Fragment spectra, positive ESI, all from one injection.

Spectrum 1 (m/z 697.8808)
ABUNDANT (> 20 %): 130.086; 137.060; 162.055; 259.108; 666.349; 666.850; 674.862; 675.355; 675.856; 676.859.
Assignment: Unknown. Retention time: 7.8 min.

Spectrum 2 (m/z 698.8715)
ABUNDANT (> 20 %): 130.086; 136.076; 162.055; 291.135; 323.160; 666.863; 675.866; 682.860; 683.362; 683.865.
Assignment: No confident match or formula. Retention time: 7.6 min.

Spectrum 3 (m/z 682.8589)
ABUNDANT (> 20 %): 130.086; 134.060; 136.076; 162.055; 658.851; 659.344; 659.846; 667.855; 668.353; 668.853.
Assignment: Not annotated. Retention time: 7.6 min.

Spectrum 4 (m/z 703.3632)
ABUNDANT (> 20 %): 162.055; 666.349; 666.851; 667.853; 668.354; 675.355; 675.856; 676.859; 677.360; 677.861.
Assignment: Not annotated. Retention time: 7.9 min.

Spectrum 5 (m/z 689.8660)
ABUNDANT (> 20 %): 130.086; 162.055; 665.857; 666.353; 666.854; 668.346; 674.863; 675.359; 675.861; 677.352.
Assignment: No confident match or formula. Retention time: 7.8 min.

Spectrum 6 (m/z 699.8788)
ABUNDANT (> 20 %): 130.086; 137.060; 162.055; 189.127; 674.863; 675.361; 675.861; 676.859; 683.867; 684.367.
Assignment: No annotation. Retention time: 7.5 min.

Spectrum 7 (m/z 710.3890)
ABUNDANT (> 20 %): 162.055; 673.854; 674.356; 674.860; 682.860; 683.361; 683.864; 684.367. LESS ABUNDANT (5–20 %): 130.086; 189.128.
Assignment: No annotation. Retention time: 7.6 min.

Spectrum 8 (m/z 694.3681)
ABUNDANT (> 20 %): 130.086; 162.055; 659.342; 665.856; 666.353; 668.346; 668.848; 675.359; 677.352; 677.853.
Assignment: Unknown. Retention time: 7.8 min.

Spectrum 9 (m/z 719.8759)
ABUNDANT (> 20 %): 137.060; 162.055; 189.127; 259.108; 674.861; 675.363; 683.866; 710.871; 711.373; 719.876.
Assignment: Unknown. Retention time: 8.0 min.

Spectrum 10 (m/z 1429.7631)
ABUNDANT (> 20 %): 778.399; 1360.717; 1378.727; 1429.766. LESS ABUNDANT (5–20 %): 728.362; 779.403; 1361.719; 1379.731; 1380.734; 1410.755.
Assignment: Ion formula probably C67H106N13O21+. The selected precursor is its M+1 isotope peak. Retention time: 7.8 min.

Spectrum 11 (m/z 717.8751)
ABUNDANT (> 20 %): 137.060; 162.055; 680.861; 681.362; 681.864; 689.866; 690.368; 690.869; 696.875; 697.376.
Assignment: Unassigned. Retention time: 7.8 min.

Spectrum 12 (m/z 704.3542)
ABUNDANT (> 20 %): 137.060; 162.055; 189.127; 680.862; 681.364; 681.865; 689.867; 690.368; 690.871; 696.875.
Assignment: No annotation. Retention time: 7.7 min.

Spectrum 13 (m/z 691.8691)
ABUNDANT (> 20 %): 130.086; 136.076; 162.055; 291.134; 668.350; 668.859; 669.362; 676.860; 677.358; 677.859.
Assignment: Not annotated. Retention time: 7.5 min.

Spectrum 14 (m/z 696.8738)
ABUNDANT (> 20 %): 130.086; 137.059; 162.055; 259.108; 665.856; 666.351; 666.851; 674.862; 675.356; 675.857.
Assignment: No annotation. Retention time: 7.8 min.

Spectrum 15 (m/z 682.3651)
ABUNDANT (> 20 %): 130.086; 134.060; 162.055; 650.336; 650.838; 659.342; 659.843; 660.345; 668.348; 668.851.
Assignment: Losses from the precursor: CH4O to 650.336. Retention time: 7.7 min.

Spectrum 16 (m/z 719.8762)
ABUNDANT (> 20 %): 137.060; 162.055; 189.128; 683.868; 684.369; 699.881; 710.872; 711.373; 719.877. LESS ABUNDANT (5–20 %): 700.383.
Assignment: Unassigned. Retention time: 7.5 min.

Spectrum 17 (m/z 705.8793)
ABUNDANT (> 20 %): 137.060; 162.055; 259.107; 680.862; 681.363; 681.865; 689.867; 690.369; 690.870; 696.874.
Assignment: Unknown. Retention time: 7.8 min.

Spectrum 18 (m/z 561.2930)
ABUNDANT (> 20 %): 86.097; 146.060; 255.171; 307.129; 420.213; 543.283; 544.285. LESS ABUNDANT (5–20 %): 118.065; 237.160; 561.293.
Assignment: Losses from the precursor: H2O to 543.283. Low-mass fragments fit 118.065 C8H8N+, 86.097 C5H12N+. Often a marker: 86.097 (leucine or isoleucine immonium); isomers are possible. Candidate ion formulas, none certain: C28H41N4O8+ 0.19. Retention time: 7.3 min.

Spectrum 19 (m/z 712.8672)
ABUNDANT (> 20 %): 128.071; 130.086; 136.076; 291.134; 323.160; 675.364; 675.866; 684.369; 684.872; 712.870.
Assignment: Losses from the precursor: CO to 684.872. Retention time: 7.4 min.

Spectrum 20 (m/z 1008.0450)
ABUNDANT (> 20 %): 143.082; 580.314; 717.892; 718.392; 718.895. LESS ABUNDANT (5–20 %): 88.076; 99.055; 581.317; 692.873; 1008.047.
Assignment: Low-mass fragments fit 99.055 C4H7N2O+, 88.076 C4H10NO+. Retention time: 7.3 min.

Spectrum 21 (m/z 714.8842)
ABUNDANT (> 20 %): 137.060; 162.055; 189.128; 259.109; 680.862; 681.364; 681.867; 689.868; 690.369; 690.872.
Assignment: No confident match or formula. Retention time: 7.7 min.

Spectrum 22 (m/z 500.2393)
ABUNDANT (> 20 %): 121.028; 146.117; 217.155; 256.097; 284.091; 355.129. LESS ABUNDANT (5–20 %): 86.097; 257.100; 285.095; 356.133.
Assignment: Low-mass fragments fit 86.097 C5H12N+. Candidate ion formulas, none certain: C26H34N3O7+ 0.13. Retention time: 6.9 min.

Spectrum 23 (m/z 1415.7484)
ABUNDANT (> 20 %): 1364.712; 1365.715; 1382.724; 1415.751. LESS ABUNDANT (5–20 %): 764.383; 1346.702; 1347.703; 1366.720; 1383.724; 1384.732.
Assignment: Losses from the precursor: CH4O to 1383.724. Retention time: 7.6 min.

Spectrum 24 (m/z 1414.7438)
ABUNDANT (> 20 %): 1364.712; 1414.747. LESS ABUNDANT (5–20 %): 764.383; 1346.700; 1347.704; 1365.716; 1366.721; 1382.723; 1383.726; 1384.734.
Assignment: Losses from the precursor: CH2O to 1384.734, CH4O to 1382.723. Retention time: 7.6 min.

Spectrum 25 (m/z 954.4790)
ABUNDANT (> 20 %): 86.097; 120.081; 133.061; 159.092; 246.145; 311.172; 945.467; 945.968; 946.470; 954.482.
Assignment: Low-mass fragments fit 159.092 C10H11N2+, 120.081 C8H10N+, 86.097 C5H12N+. Often a marker: 159.092 (tryptophan immonium), 120.081 (phenylalanine immonium), 86.097 (leucine or isoleucine immonium); isomers are possible. Retention time: 7.4 min.

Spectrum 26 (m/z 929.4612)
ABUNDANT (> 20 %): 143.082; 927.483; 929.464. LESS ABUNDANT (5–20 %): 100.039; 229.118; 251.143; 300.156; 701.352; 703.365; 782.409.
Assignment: Low-mass fragments fit 100.039 C4H6NO2+. Retention time: 7.1 min.

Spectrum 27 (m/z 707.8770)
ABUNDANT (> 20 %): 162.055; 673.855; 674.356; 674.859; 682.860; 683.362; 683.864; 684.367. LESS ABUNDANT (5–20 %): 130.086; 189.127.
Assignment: No confident match or formula. Retention time: 7.6 min.

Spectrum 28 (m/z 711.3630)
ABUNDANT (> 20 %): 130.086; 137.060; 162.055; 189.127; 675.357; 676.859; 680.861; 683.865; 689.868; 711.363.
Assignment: Not annotated. Retention time: 7.9 min.

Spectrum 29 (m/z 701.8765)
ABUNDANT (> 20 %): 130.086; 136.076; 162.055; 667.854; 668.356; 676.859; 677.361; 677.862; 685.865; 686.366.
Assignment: No annotation. Retention time: 7.4 min.

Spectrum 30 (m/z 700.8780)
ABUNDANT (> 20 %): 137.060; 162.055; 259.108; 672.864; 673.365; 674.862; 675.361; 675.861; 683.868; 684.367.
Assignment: No annotation. Retention time: 8.0 min.

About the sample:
Organism or sample type: Corallistidae (sponge)
Study design: Marine sponges of many genera from several tropical locations were profiled by LC-MS/MS to study bromotyrosine alkaloids and their link to the microbiome. The design is observational, comparing sponge genera, with technical replicate injections per specimen.
Preparation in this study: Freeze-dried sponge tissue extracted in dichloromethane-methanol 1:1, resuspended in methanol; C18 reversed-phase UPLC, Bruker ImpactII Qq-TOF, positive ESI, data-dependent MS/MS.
Extract: dichloromethane-methanol (1:1)
Material: frozen sponge tissue
Method: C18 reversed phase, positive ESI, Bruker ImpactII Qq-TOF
Setting: Solomon Islands
Project: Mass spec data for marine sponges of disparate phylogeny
